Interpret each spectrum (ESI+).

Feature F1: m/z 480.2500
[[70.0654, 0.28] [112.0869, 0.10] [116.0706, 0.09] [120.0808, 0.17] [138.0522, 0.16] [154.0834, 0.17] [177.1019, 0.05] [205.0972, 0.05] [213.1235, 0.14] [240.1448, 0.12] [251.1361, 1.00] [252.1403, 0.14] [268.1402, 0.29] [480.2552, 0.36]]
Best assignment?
Fragments with one fitting formula: 120.0808 C8H10N+, 116.0706 C5H10NO2+, 112.0869 C5H10N3+, 70.0654 C4H8N+. Possible markers: 120.0808 (phenylalanine immonium), 70.0654 (proline immonium). tR 0.8 min.

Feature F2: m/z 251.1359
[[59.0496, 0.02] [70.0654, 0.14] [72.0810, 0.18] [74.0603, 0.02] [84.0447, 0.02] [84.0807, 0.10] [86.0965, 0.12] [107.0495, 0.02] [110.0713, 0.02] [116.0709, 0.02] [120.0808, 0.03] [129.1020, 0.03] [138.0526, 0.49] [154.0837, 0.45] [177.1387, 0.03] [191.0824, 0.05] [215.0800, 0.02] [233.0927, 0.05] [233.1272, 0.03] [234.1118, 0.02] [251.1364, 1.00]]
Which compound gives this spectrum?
Best ion formula, uncertain: C11H20N2NaO3+. Confidence 0.72. tR 0.9 min.
Annotated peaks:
- 251.1364 C11H20N2NaO3+ precursor
- 177.1387 C11H17N2+ (H3NaO3 lost)
- 154.0837 C6H13NNaO2+ (C5H7NO lost)
- 138.0526 C5H9NNaO2+
- 129.1020 C6H13N2O+
- 120.0808 C8H10N+
- 86.0965 C5H12N+
- 84.0807 C5H10N+
- 74.0603 C3H8NO+
- 72.0810 C4H10N+
- 70.0654 C4H8N+

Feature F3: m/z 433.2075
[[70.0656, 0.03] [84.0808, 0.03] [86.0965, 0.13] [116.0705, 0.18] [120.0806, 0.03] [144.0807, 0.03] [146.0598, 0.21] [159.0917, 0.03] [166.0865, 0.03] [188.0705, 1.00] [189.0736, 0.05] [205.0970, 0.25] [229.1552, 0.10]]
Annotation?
Tentatively CCC(C)C(N)C(=O)NC(CC(=O)O)C(=O)NC(Cc1c[nH]c2ccccc12)C(=O)O or a related isomer (C21H28N4O6, [M+H]+). Confidence 0.52. tR 0.8 min.
Annotated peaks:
- 229.1552 C11H21N2O3+
- 205.0970 C11H13N2O2+
- 188.0705 C11H10NO2+
- 146.0598 C9H8NO+
- 116.0705 C5H10NO2+
- 86.0965 C5H12N+

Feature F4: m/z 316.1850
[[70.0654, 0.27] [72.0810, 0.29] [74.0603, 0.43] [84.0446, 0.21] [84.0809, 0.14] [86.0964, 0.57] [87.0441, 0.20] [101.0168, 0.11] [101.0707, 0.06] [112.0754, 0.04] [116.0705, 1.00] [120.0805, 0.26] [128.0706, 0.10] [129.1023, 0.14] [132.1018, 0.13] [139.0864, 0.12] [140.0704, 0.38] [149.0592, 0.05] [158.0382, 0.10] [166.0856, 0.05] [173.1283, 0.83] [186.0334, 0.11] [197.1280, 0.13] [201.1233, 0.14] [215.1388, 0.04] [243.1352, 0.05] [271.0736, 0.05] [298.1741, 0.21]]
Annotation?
Best ion formula, uncertain: C14H26N3O5+. Confidence 0.80. tR 1.0 min.
Structure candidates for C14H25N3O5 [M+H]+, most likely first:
- Thr-Val-Pro, CC(C)C(NC(=O)C(N)C(C)O)C(=O)N1CCCC1C(=O)O, p=0.32
- Ser-Ile-Pro, CCC(C)C(NC(=O)C(N)CO)C(=O)N1CCCC1C(=O)O, p=0.11
- Ser-Leu-Pro, CC(C)CC(NC(=O)C(N)CO)C(=O)N1CCCC1C(=O)O, p=0.07
- Leu-Ser-Pro, CC(C)CC(N)C(=O)NC(CO)C(=O)N1CCCC1C(=O)O, p=0.07
- Val-Thr-Pro, CC(C)C(N)C(=O)NC(C(=O)N1CCCC1C(=O)O)C(C)O, p=0.05
- other, p=0.38
Annotated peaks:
- 215.1388 C10H19N2O3+
- 201.1233 C9H17N2O3+
- 197.1280 C10H17N2O2+
- 173.1283 C8H17N2O2+
- 166.0856 C9H12NO2+
- 149.0592 C9H9O2+
- 140.0704 C7H10NO2+
- 139.0864 C7H11N2O+
- 132.1018 C6H14NO2+
- 129.1023 C6H13N2O+
- 128.0706 C6H10NO2+
- 120.0805 C8H10N+
- 116.0705 C5H10NO2+
- 112.0754 C6H10NO+
- 101.0707 C4H9N2O+
- 87.0441 C4H7O2+
- 86.0964 C5H12N+
- 84.0809 C5H10N+
- 84.0446 C4H6NO+
- 74.0603 C3H8NO+
- 72.0810 C4H10N+
- 70.0654 C4H8N+

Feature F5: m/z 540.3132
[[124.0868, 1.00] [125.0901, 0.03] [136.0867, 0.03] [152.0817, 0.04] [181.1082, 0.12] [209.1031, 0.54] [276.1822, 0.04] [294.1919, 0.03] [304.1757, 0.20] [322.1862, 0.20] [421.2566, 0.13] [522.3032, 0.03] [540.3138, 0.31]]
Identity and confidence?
Ion C24H42N7O7+, likely [M+H]+ of C24H41N7O7; structure open. Confidence 0.90. tR 0.9 min.
Annotated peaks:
- 540.3138 C24H42N7O7+ precursor
- 209.1031 C9H13N4O2+
- 181.1082 C8H13N4O+
- 152.0817 C7H10N3O+
- 124.0868 C6H10N3+

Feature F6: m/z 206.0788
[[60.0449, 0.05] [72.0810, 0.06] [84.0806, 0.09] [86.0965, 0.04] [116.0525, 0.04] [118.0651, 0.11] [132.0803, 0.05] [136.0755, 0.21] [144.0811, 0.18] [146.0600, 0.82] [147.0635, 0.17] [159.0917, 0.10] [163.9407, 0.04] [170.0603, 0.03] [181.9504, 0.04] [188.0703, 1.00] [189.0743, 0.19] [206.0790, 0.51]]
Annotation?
Fragments with one fitting formula: 136.0755 C8H10NO+, 84.0806 C5H10N+, 72.0810 C4H10N+. Possible markers: 136.0755 (tyrosine immonium). tR 1.1 min.

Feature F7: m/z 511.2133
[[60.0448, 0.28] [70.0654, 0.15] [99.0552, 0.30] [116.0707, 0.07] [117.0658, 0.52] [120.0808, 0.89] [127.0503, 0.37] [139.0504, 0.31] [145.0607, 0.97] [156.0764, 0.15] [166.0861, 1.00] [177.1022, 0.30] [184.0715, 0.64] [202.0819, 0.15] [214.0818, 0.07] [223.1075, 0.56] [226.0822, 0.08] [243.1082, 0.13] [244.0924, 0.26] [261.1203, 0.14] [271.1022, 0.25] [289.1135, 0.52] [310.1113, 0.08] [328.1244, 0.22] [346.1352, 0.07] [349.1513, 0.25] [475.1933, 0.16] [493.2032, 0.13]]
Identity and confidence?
Formula candidates: C21H31N6O9+ (100% of fragment height). Precursor loses H2O to 493.2032, 2 H2O to 475.1933. Fragments with one fitting formula: 156.0764 C6H10N3O2+, 145.0607 C5H9N2O3+, 139.0504 C6H7N2O2+, 127.0503 C5H7N2O2+, 120.0808 C8H10N+, 117.0658 C4H9N2O2+, 116.0707 C5H10NO2+, 99.0552 C4H7N2O+, 70.0654 C4H8N+, 60.0448 C2H6NO+. Possible markers: 120.0808 (phenylalanine immonium). tR 0.8 min.

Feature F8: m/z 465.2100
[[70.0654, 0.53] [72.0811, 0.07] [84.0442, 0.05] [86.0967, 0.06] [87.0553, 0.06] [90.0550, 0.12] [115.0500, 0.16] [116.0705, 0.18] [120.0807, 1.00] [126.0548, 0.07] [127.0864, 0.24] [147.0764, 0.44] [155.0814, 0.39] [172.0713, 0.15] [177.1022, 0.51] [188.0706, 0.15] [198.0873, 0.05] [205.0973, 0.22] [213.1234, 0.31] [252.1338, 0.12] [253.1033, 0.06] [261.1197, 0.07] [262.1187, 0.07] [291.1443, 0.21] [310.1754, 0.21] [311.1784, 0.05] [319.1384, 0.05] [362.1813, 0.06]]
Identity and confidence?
Formula candidates: C23H30N4NaO5+ (100% of fragment height). Fragments with one fitting formula: 172.0713 C6H10N3O3+, 155.0814 C7H11N2O2+, 147.0764 C5H11N2O3+, 127.0864 C6H11N2O+, 126.0548 C6H8NO2+, 120.0807 C8H10N+, 116.0705 C5H10NO2+, 115.0500 C4H7N2O2+, 90.0550 C3H8NO2+, 87.0553 C3H7N2O+, 86.0967 C5H12N+, 72.0811 C4H10N+, 70.0654 C4H8N+. Possible markers: 120.0807 (phenylalanine immonium), 70.0654 (proline immonium). tR 0.9 min.

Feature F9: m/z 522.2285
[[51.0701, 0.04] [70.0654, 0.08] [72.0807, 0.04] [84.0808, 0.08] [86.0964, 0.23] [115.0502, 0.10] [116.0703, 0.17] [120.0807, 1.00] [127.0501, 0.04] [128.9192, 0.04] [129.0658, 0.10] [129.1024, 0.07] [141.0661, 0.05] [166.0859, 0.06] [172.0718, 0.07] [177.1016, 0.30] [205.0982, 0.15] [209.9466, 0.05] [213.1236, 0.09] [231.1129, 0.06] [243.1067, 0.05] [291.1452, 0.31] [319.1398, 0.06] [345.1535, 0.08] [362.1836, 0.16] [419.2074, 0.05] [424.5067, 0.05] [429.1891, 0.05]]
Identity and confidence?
Fragments with one fitting formula: 129.1024 C6H13N2O+, 129.0658 C5H9N2O2+, 120.0807 C8H10N+, 116.0703 C5H10NO2+, 115.0502 C4H7N2O2+, 86.0964 C5H12N+, 84.0808 C5H10N+, 70.0654 C4H8N+. Possible markers: 120.0807 (phenylalanine immonium), 86.0964 (leucine or isoleucine immonium). tR 0.8 min.

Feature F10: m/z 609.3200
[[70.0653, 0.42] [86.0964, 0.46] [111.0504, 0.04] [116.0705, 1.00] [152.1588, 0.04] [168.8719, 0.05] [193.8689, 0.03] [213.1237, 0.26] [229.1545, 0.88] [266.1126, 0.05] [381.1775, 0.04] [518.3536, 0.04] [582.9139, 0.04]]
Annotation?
Formula candidates: C31H49N2O8S+ (78% of fragment height). Fragments with one fitting formula: 116.0705 C5H10NO2+, 86.0964 C5H12N+, 70.0653 C4H8N+. Possible markers: 86.0964 (leucine or isoleucine immonium), 70.0653 (proline immonium). tR 1.0 min.

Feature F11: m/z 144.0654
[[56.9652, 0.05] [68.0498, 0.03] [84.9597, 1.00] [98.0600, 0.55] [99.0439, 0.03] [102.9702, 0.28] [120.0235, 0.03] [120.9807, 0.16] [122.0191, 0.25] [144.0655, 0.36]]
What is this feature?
Composition C6H10NO3+; not identified further. May be an in-source fragment. Much of the strong signal is not assigned to this ion. tR 0.9 min.

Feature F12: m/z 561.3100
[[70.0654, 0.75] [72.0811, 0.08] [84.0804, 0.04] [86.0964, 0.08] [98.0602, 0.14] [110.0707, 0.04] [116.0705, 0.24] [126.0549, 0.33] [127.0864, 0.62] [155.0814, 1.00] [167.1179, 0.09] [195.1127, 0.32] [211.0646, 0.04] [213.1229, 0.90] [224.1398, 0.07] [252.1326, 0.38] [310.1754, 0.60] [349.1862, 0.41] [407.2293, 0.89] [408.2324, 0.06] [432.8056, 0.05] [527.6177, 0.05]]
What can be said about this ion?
Formula candidates: C29H45N4O5S+ (90% of fragment height). Fragments with one fitting formula: 167.1179 C9H15N2O+, 155.0814 C7H11N2O2+, 127.0864 C6H11N2O+, 126.0549 C6H8NO2+, 116.0705 C5H10NO2+, 98.0602 C5H8NO+, 86.0964 C5H12N+, 72.0811 C4H10N+, 70.0654 C4H8N+. Possible markers: 70.0654 (proline immonium). tR 1.0 min.

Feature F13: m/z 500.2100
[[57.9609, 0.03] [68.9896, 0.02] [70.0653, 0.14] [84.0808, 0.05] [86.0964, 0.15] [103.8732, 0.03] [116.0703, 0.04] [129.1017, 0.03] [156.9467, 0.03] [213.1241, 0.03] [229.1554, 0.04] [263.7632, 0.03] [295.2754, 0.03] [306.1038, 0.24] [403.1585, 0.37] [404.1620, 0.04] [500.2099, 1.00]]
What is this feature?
Ion C22H31N5NaO7+, likely [M+Na]+ of C22H31N5O7; structure open. Confidence 0.73. tR 0.9 min.
Structure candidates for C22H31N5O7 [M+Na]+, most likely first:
- O=C1CCC(C(=O)NCC(=O)N2CCCC2C(=O)N2CCCC2C(=O)N2CCCC2C(=O)O)N1 (in silico), p=0.07
- O=C1CCC(C(=O)N2CCCC2C(=O)NCC(=O)N2CCCC2C(=O)N2CCCC2C(=O)O)N1 (in silico), p=0.06
- other, p=0.87
Annotated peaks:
- 500.2099 C22H31N5NaO7+ precursor
- 403.1585 C17H24N4NaO6+ (C5H7NO lost)
- 306.1038 C9H16N5O7+
- 129.1017 C6H13N2O+
- 116.0703 C5H10NO2+
- 86.0964 C5H12N+
- 84.0808 C5H10N+
- 70.0653 C4H8N+

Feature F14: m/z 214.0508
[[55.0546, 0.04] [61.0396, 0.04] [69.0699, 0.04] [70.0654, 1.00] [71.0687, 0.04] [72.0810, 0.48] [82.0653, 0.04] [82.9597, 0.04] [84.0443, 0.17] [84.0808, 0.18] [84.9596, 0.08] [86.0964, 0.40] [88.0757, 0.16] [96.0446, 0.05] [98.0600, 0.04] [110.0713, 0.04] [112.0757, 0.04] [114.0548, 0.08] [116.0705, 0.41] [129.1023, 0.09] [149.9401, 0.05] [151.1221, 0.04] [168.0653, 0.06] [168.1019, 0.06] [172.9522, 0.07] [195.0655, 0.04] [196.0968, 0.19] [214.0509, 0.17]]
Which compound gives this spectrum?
Best ion formula, uncertain: C7H13NNaO3S+. Confidence 0.52. tR 1.0 min.
Structure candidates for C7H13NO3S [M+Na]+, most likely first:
- N-acetyl-dl-methionine, CSCCC(NC(C)=O)C(=O)O, p=0.20
- other, p=0.80
Annotated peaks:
- 214.0509 C7H13NNaO3S+ precursor
- 116.0705 C5H10NO2+ (C2H3NaOS lost)
- 114.0548 C5H8NO2+ (C2H5NaOS lost)
- 98.0600 C5H8NO+
- 96.0446 C5H6NO+
- 88.0757 C4H10NO+
- 86.0964 C5H12N+
- 84.0808 C5H10N+
- 84.0443 C4H6NO+
- 82.0653 C5H8N+
- 72.0810 C4H10N+
- 70.0654 C4H8N+
- 69.0699 C5H9+

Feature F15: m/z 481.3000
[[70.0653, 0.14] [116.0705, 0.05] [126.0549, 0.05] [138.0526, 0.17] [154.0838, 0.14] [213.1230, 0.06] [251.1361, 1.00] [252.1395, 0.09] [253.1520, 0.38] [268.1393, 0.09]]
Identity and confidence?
Fragments with one fitting formula: 116.0705 C5H10NO2+, 70.0653 C4H8N+. tR 0.9 min.

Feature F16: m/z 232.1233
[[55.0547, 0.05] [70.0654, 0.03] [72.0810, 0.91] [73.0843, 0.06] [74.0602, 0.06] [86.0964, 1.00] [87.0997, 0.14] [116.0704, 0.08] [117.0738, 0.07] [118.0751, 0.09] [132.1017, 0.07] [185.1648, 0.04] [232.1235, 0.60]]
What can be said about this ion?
Unassigned. tR 0.8 min.

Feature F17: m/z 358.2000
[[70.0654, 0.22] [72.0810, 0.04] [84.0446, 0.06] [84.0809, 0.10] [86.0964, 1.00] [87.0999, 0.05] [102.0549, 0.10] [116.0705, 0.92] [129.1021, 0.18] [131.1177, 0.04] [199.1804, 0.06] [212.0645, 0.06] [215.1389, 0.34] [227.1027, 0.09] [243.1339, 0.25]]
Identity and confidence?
Fragments with one fitting formula: 129.1021 C6H13N2O+, 116.0705 C5H10NO2+, 102.0549 C4H8NO2+, 86.0964 C5H12N+, 84.0809 C5H10N+, 84.0446 C4H6NO+, 70.0654 C4H8N+. Possible markers: 86.0964 (leucine or isoleucine immonium), 70.0654 (proline immonium). tR 0.9 min.

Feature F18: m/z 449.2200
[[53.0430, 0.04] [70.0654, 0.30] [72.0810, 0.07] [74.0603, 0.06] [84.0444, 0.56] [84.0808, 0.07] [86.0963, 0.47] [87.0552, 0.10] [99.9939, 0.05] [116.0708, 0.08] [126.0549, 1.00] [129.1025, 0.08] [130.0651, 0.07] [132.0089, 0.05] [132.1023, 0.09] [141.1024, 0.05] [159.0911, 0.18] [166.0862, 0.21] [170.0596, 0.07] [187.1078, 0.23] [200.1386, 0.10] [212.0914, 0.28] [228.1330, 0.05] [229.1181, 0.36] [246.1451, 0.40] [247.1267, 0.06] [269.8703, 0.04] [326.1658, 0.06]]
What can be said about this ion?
Fragments with one fitting formula: 159.0911 C10H11N2+, 141.1024 C7H13N2O+, 132.1023 C6H14NO2+, 130.0651 C9H8N+, 129.1025 C6H13N2O+, 126.0549 C6H8NO2+, 116.0708 C5H10NO2+, 87.0552 C3H7N2O+, 86.0963 C5H12N+, 84.0808 C5H10N+, 84.0444 C4H6NO+, 74.0603 C3H8NO+, 72.0810 C4H10N+, 70.0654 C4H8N+. Possible markers: 159.0911 (tryptophan immonium), 86.0963 (leucine or isoleucine immonium), 84.0444 (glutamate or glutamine fragment). tR 1.0 min.

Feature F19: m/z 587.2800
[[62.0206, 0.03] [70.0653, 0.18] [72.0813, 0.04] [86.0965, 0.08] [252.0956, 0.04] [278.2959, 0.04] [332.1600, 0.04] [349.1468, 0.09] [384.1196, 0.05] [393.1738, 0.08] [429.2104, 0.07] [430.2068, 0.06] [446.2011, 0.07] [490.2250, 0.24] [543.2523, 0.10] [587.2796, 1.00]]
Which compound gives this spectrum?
Best ion formula, uncertain: C28H39N6O8+. This ion alone may not settle the call. Confidence 0.61. tR 0.8 min.
Annotated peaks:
- 587.2796 C28H39N6O8+ precursor
- 430.2068 C21H28N5O5+
- 393.1738 C13H25N6O8+
- 384.1196 C19H18N3O6+
- 349.1468 C11H21N6O7+
- 332.1600 C17H22N3O4+
- 86.0965 C5H12N+
- 72.0813 C4H10N+
- 70.0653 C4H8N+

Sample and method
Organism: Homo sapiens
MS platform: Q Exactive
Preparation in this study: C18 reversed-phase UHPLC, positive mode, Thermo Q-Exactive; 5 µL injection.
Run details: time: waking; method: C18 reversed-phase, positive mode, Q Exactive
Project: SEED - - part 1 Jan 2018
MassIVE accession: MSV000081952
